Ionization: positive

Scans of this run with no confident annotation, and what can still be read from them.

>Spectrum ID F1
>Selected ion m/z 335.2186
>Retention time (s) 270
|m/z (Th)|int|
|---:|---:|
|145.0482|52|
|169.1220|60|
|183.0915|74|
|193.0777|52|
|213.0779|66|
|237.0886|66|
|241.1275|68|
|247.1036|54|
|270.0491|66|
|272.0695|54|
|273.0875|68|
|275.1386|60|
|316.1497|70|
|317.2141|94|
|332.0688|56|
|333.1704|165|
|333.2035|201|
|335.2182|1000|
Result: Tentative composition C18H32NaO4+. A better scan would help confirm this.

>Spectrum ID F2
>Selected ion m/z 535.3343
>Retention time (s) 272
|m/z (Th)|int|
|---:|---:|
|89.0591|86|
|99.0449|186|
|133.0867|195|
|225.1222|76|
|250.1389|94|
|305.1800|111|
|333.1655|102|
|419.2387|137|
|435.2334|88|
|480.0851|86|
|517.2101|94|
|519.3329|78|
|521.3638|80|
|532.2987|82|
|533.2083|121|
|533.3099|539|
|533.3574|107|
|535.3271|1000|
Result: Small ions: 89.0591 C4H9O2+. Commonly read as 89.0591 (polyethylene glycol unit), though other structures fit. No confident formula. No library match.

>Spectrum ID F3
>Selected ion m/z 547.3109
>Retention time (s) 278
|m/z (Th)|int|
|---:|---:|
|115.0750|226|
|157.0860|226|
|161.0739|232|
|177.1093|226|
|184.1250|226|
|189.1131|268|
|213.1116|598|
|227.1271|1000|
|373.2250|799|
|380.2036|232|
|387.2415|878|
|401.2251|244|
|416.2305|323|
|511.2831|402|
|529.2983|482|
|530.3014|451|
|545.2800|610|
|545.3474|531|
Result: Precursor loses H2O to 529.2983. Small ions: 157.0860 C8H13O3+, 115.0750 C6H11O2+. No confident formula. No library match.

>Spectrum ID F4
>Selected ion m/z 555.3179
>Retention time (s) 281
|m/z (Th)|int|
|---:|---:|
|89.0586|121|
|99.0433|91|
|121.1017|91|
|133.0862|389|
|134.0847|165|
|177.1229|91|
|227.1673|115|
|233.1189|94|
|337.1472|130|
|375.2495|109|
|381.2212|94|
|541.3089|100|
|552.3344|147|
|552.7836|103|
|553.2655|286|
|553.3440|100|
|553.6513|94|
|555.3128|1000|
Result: Small ions: 133.0862 C6H13O3+. Commonly read as 133.0862 (polyethylene glycol unit), though other structures fit. No confident formula. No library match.

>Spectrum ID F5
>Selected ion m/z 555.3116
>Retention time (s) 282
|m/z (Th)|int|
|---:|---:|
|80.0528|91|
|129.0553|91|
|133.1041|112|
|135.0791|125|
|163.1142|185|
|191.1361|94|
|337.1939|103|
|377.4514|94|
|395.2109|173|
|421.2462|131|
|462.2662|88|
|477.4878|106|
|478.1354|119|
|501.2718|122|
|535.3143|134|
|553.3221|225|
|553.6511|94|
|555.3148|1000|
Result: Tentative composition C27H48NaO10+. Another ion of the same compound would help confirm this.

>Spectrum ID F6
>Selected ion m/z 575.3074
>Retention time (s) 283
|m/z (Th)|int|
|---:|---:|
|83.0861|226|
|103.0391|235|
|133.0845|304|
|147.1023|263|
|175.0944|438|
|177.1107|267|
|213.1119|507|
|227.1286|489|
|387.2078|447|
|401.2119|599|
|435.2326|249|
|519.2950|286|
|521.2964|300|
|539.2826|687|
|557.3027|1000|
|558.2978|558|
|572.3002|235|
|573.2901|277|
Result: Tentative composition C28H47O12+. A better scan would help confirm this.

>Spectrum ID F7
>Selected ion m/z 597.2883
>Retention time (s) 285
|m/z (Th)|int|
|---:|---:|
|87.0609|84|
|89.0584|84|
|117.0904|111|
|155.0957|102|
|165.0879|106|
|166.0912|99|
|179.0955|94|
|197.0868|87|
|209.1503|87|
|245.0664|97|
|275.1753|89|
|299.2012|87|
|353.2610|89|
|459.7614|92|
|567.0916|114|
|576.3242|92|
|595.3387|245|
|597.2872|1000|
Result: Tentative composition C28H46NaO12+. A better scan would help confirm this.

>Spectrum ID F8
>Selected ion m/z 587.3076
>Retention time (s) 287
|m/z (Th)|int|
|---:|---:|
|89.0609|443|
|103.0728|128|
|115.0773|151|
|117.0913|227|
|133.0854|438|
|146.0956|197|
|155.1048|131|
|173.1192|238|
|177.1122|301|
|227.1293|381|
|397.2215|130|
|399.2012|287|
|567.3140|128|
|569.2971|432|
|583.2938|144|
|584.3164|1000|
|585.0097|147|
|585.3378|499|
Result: Precursor loses H2O to 569.2971. Small ions: 146.0956 C10H12N+, 117.0913 C6H13O2+. No confident formula. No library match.
